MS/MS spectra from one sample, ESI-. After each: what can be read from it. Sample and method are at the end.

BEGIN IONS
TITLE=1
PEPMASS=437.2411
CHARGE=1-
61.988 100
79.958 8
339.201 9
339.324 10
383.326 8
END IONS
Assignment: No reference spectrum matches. Candidate ion formulas, none certain: C21H33N4O6- (45% of fragment height). Retention 0.7 min. Collision energy 77.

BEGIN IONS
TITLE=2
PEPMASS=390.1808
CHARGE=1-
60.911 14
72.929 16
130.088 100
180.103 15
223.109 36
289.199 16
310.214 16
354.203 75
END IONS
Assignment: Likely formula C17H29N3O5 ([M+Cl]-, ion C17H29ClN3O5-). Retention 0.9 min. Collision energy 77.
Assigned peaks: 354.203: C17H28N3O5- (HCl lost); 310.214: C16H28N3O3- (CHClO2 lost); 223.109: C11H15N2O3-; 180.103: C10H14NO2-; 130.088: C6H12NO2-

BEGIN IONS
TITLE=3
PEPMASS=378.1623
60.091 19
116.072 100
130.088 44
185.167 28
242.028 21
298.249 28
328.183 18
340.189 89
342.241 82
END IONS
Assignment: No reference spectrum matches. No formula scored well. The spectrum may be mixed. Retention 1.0 min. Collision energy 77.

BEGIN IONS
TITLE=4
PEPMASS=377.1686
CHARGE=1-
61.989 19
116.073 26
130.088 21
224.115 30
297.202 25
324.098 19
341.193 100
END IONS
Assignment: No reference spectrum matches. No formula scored well. Losses from the precursor: HCl to 341.193, HPO3 to 297.202. Retention 1.0 min. Collision energy 77.

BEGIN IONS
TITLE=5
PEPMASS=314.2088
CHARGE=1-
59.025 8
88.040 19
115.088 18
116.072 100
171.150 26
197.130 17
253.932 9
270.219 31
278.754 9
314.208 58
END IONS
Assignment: [M-H]- of C15H29N3O4; a weak lead is CC(C)C(N)C(=O)NC(C(=O)NC(C(=O)O)C(C)C)C(C)C or something close to it. Likely class: Polypeptides. Retention 1.0 min. Collision energy 77.
Structure candidates for C15H29N3O4 [M-H]-, most likely first: 70% CC(C)C(N)C(=O)NC(C(=O)NC(C(=O)O)C(C)C)C(C)C; 30% not listed
Assigned peaks: 314.208: precursor; 270.219: C14H28N3O2- (CO2 lost); 197.130: C10H17N2O2-; 171.150: C9H19N2O-; 116.072: C5H10NO2-; 115.088: C5H11N2O-; 88.040: C3H6NO2-

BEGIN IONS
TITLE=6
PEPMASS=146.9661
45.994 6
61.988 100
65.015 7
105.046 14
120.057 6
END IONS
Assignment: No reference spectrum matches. No formula scored well. Retention 1.2 min. Collision energy 77.

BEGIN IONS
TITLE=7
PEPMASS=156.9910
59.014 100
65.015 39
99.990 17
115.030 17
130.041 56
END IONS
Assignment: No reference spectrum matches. No formula scored well. Losses from the precursor: H3PO4 to 59.014. The spectrum may be mixed. Retention 1.2 min. Collision energy 77.

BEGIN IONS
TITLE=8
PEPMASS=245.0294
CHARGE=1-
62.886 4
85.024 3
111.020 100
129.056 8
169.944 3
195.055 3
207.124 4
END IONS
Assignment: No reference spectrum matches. No formula scored well. Retention 1.4 min. Collision energy 77.

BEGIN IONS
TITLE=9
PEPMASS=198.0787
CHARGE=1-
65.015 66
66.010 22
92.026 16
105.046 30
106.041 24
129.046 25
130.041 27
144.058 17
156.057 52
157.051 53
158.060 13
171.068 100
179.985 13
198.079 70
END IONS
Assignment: Tentative composition C10H8N5-. Retention 1.5 min. Collision energy 77.
Assigned peaks: 198.079: precursor; 171.068: C9H7N4- (HCN lost); 157.051: C8H5N4- (C2H3N lost); 156.057: C9H6N3- (CH2N2 lost); 144.058: C8H6N3- (C2H2N2 lost); 130.041: C7H4N3- (C3H4N2 lost); 129.046: C8H5N2- (C2H3N3 lost); 106.041: C5H4N3- (C5H4N2 lost); 105.046: C6H5N2- (C4H3N3 lost); 92.026: C4H2N3-; 65.015: C3HN2-

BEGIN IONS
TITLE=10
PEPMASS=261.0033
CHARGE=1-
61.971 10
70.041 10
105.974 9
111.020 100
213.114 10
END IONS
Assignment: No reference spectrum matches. Candidate ion formulas, none certain: C6H6N4O6P- (58% of fragment height). Retention 1.7 min. Collision energy 77.

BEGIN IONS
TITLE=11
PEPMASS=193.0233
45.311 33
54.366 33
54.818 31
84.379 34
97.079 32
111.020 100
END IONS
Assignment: Tentative composition C6H6N2NaO4-. Another ion of the same compound would help confirm this. Much of the strong signal is not assigned to this ion. Retention 1.7 min. Collision energy 77.

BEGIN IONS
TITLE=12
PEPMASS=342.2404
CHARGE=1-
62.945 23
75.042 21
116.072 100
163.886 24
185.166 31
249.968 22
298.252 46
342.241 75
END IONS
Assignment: Tentative composition C17H32N3O4-. Retention 1.9 min. Collision energy 77.

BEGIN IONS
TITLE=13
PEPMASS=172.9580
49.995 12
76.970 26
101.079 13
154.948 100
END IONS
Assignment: Likely inorganic or metal-containing ion. The spectrum may be mixed. Retention 2.1 min. Collision energy 77.

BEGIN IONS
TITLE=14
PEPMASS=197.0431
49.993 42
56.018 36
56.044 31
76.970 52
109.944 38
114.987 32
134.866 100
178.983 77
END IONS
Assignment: Likely inorganic or metal-containing ion. Retention 2.2 min. Collision energy 77.

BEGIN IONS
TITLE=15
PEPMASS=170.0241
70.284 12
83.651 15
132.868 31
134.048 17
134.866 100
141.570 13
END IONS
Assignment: Likely formula C5H5N5 ([M+Cl]-, ion C5H5ClN5-). Much of the strong signal is not assigned to this ion. Retention 2.3 min. Collision energy 77.

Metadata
Organism: Escherichia coli
Mass spectrometer: Thermo Orbitrap Exploris 240
Preparation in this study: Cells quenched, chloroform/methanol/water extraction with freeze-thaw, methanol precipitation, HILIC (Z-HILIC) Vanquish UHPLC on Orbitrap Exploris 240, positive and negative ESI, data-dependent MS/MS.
Sample: time: 0 h; material: bacterial cell pellet; strain: clinical isolate; dose: 4x MIC
Project: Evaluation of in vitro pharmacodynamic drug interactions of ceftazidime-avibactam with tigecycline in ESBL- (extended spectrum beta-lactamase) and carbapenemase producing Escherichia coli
